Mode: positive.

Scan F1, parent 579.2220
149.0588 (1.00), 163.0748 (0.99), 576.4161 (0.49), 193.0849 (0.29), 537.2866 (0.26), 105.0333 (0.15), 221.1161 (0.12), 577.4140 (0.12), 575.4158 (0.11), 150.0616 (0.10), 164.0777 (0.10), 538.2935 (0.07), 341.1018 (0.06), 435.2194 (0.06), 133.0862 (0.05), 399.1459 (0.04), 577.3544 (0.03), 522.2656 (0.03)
Likely formula C32H34O10 ([M+H]+, ion C32H35O10+). (p = 0.72). Eluted at 6.4 min.
Peak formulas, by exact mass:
- 105.0333 C7H5O+
- 133.0862 C6H13O3+
- 149.0588 C9H9O2+
- 163.0748 C10H11O2+
- 193.0849 C11H13O3+
- 221.1161 C13H17O3+
- 341.1018 C19H17O6+

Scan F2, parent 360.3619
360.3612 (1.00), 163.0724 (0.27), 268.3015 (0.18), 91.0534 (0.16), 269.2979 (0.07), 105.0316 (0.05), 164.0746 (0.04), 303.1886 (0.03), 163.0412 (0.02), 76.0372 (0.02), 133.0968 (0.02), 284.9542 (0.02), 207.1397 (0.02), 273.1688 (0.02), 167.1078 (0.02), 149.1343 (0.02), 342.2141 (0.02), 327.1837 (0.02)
Ion formula probably C25H46N+. A better scan would help confirm this. Eluted at 7.0 min.

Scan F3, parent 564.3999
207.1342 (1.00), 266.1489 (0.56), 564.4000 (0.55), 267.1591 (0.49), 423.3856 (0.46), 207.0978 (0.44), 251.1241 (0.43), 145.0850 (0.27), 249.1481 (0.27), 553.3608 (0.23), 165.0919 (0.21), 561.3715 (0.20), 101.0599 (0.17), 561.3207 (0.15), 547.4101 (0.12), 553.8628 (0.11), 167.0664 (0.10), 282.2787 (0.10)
Low-mass fragments fit 101.0599 C5H9O2+. Eluted at 7.6 min.

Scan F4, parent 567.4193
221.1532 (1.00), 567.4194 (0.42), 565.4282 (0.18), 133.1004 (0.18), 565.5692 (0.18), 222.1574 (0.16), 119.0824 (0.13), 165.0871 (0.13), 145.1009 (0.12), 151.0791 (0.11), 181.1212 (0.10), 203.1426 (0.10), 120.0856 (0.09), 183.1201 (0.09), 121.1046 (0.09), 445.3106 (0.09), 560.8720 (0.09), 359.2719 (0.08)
Ion formula probably C40H55O2+. (p = 0.58). Eluted at 8.0 min.
Chance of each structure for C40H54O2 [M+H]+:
- 3'-Hydroxyechinenone, CC(C=CC=C(C)C=CC1=C(C)CC(O)CC1(C)C)=CC=CC=C(C)C=CC=C(C)C=CC1=C(C)C(=O)CCC1(C)C: 10%
- 4'-hydroxyechinenone, CC(C=CC=C(C)C=CC1=C(C)C(=O)CCC1(C)C)=CC=CC=C(C)C=CC=C(C)C=CC1=C(C)C(O)CCC1(C)C: 3%
- other: 87%
Peak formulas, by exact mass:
- 133.1004 C10H13+
- 145.1009 C11H13+
- 181.1212 C11H17O2+
- 203.1426 C14H19O+
- 221.1532 C14H21O2+
- 359.2719 C27H35+
- 567.4194 precursor

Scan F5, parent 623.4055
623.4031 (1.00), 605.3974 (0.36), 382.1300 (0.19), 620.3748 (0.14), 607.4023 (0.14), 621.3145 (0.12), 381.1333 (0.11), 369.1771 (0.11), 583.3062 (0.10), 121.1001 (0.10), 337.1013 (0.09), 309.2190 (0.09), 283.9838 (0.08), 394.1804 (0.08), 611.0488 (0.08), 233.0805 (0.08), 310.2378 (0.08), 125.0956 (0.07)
Low-mass fragments fit 125.0956 C8H13O+, 121.1001 C9H13+. Eluted at 5.2 min.

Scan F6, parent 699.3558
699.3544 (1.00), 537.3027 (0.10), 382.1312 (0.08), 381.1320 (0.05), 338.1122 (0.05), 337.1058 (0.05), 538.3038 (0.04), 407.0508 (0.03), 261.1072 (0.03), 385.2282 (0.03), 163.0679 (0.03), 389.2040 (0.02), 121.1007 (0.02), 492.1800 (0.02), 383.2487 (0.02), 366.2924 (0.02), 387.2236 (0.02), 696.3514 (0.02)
Mass differences fit C6H10O5 to 537.3027. Low-mass fragments fit 121.1007 C9H13+. Eluted at 5.2 min.

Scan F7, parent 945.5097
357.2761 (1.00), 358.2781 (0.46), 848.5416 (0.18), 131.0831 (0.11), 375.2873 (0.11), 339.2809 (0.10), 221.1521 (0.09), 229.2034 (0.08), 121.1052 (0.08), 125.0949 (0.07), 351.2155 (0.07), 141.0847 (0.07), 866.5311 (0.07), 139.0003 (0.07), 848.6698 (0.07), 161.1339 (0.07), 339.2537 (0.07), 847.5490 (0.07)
Ion formula probably C48H81O14S2+. A better scan would help confirm this. (p = 0.87). Eluted at 4.5 min.
Peak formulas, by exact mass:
- 125.0949 C8H13O+
- 221.1521 C14H21O2+
- 357.2761 C24H37O2+
- 375.2873 C24H39O3+
- 847.5490 C48H79O12+ (loss of H2O2S2)
- 848.5416 C48H80O10S+•

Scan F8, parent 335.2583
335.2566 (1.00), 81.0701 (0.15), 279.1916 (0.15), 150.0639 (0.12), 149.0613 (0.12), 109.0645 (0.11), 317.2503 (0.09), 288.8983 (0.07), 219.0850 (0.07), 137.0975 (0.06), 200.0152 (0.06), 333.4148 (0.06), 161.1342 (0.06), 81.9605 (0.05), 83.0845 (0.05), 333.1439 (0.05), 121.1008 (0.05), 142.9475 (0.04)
Ion formula C21H35O3+; adduct and structure open. Eluted at 7.4 min.

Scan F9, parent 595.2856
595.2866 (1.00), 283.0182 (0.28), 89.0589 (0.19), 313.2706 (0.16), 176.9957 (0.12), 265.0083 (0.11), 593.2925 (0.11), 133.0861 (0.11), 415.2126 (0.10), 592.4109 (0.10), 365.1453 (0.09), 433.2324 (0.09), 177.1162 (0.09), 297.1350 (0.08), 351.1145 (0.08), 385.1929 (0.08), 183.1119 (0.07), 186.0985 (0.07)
Mass differences fit C6H10O5 to 433.2324. Low-mass fragments fit 133.0861 C6H13O3+, 89.0589 C4H9O2+. Possible markers: 133.0861 (polyethylene glycol unit), 89.0589 (polyethylene glycol unit). Eluted at 5.6 min.

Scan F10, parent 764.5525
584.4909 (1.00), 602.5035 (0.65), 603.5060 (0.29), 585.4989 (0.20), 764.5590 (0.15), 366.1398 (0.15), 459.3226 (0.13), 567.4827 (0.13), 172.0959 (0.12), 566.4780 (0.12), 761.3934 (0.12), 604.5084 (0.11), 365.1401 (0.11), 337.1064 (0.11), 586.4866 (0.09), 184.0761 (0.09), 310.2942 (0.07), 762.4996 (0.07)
Ion formula probably C38H79NNaO12+. Another ion of the same compound would help confirm this. Eluted at 8.0 min.

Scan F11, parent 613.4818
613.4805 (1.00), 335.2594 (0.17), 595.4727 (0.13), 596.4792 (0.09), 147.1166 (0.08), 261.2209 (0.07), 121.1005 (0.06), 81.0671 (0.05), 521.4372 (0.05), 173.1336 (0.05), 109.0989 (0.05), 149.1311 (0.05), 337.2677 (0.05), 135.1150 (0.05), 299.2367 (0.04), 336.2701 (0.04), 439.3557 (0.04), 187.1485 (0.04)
Ion formula probably C39H65O5+. Eluted at 8.2 min.

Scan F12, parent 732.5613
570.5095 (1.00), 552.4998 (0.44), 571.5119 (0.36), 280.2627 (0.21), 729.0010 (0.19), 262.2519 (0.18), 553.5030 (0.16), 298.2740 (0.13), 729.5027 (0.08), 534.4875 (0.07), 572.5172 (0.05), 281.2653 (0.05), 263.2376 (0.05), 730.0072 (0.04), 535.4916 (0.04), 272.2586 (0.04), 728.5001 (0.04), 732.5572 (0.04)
Ion formula C40H78NO10+; adduct and structure open. Eluted at 8.2 min.

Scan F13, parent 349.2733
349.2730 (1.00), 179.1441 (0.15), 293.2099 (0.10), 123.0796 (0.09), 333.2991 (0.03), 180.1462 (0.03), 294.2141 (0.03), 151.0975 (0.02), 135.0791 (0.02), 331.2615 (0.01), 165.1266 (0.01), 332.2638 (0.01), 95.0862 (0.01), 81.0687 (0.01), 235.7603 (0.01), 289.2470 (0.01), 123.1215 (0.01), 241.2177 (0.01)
Likely formula C22H36O3 ([M+H]+, ion C22H37O3+). Eluted at 6.4 min.

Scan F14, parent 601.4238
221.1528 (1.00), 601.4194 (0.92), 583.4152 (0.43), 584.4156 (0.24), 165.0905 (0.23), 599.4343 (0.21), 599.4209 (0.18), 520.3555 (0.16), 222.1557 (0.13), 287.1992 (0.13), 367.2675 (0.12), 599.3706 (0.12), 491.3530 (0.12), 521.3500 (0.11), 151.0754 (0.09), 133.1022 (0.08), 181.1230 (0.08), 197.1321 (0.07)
Low-mass fragments fit 151.0754 C9H11O2+. Eluted at 7.9 min.

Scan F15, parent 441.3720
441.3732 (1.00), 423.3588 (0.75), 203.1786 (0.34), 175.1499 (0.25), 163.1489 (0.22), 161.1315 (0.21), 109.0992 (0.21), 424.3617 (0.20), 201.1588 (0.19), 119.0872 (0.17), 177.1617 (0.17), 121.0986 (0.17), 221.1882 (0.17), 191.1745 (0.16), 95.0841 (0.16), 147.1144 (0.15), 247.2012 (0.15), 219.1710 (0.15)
Ion formula C30H49O2+; adduct and structure open. A better scan would help confirm this. Eluted at 6.5 min.

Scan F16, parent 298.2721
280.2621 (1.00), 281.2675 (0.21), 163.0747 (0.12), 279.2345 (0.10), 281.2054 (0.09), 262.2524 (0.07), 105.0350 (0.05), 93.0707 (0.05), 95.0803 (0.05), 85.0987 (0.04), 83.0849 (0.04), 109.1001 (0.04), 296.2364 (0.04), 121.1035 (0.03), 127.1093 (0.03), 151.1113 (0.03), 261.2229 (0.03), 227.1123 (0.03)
Ranked ion formulas (unconfirmed): C18H36NO2+ (score 0.76, explains 44%). The first would be C18H35NO2 as [M+H]+. If C18H36NO2+: fragments: 280.2621 C18H34NO+, 262.2524 C18H32N+, 83.0849 C6H11+. Eluted at 5.2 min.

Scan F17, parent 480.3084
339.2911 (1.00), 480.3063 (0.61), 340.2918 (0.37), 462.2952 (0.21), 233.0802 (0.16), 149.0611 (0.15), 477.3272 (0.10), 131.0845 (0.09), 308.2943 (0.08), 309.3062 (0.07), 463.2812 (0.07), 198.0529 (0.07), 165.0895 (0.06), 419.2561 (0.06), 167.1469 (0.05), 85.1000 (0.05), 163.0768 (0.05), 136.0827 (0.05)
Ion formula C23H47NO7P+; adduct and structure open. Eluted at 5.8 min.

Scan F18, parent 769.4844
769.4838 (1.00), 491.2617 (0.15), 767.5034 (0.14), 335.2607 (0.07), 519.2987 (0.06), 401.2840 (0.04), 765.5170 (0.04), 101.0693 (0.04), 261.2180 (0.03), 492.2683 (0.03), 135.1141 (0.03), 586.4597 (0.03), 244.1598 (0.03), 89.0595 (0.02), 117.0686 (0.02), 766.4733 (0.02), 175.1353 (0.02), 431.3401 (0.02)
Low-mass fragments fit 117.0686 C9H9+, 89.0595 C4H9O2+. Possible markers: 89.0595 (polyethylene glycol unit). Eluted at 8.4 min.

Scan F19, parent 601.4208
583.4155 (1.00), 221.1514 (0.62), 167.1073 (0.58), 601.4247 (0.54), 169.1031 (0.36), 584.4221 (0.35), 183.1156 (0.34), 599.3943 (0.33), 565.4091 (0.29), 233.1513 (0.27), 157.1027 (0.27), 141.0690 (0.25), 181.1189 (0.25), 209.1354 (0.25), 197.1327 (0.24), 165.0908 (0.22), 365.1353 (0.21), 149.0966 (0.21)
Ion formula probably C40H57O4+. A better scan would help confirm this. Eluted at 7.1 min.

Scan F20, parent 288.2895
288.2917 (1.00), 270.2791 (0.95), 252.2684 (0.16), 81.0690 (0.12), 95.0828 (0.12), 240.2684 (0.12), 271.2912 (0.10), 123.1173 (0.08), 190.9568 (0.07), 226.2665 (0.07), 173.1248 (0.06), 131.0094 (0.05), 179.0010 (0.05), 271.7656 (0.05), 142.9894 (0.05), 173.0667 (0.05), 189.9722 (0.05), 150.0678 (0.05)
Ranked ion formulas (unconfirmed): C17H38NO2+ (score 0.86, explains 34%). The first would be C17H37NO2 as [M+H]+. If C17H38NO2+: main product ions: 270.2791 C17H36NO+, 252.2684 C17H34N+, 240.2684 C16H34N+, 81.0690 C6H9+. Mass differences fit 2 H2O to 252.2684. Eluted at 5.2 min.

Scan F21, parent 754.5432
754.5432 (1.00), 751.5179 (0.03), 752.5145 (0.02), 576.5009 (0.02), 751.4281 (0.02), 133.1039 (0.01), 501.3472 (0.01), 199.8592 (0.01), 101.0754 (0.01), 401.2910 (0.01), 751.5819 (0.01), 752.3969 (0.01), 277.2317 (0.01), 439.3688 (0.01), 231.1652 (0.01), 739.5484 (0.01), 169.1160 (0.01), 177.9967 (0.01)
Ion formula C40H77NNaO10+; adduct and structure open. Another ion of the same compound would help confirm this. Eluted at 8.2 min.

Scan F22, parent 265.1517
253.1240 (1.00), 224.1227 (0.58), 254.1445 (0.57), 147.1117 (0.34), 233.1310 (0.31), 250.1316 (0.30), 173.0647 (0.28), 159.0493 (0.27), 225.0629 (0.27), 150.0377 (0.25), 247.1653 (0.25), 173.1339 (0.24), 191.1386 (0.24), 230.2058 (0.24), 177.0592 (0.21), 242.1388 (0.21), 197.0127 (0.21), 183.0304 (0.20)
Low-mass fragments fit 147.1117 C6H15N2O2+. Eluted at 4.8 min.

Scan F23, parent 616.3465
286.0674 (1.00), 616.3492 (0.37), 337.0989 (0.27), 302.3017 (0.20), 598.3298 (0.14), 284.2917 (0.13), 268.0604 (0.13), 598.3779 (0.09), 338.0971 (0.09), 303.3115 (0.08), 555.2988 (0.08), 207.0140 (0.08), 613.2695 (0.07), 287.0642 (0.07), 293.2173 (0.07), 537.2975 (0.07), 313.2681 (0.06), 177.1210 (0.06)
Likely formula C27H54NO12P ([M+H]+, ion C27H55NO12P+). A better scan would help confirm this. (p = 0.73). Eluted at 5.5 min.
Peak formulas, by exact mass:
- 268.0604 C15H10NO4+
- 284.2917 C18H38NO+
- 286.0674 C8H17NO8P+
- 338.0971 C12H21NO8P+
- 537.2975 C22H50O12P+ (loss of C5H5N)
- 598.3298 C27H53NO11P+ (loss of H2O)
- 616.3492 precursor

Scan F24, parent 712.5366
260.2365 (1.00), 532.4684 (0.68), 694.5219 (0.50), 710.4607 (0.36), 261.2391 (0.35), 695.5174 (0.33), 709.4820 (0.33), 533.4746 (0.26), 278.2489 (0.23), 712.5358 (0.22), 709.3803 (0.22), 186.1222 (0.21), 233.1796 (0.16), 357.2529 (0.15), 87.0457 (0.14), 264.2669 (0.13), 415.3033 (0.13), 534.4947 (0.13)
A weak lead: HexCer 34:3;O3, C40H73NO9, [M+H]+. (p = 0.61). Eluted at 8.2 min.
Peak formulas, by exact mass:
- 260.2365 C18H30N+
- 264.2669 C18H34N+
- 415.3033 C23H43O6+
- 532.4684 C34H62NO3+ (loss of C6H12O6)
- 694.5219 C40H72NO8+ (loss of H2O)
- 712.5358 precursor

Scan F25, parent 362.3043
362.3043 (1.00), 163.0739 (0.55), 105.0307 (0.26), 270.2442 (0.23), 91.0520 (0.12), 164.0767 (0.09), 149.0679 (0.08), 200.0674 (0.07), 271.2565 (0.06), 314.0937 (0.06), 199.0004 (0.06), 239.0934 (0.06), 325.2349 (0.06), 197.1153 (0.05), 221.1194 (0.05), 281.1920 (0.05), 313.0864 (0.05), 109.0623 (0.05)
Ion formula probably C23H40NO2+. Eluted at 4.5 min.

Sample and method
Organism: Homo sapiens
MS platform: maXis
Study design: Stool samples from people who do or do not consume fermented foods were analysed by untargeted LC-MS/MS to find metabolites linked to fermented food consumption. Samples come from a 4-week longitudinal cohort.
Sample metadata: material: feces
Dataset: Danone fermentation study
Repository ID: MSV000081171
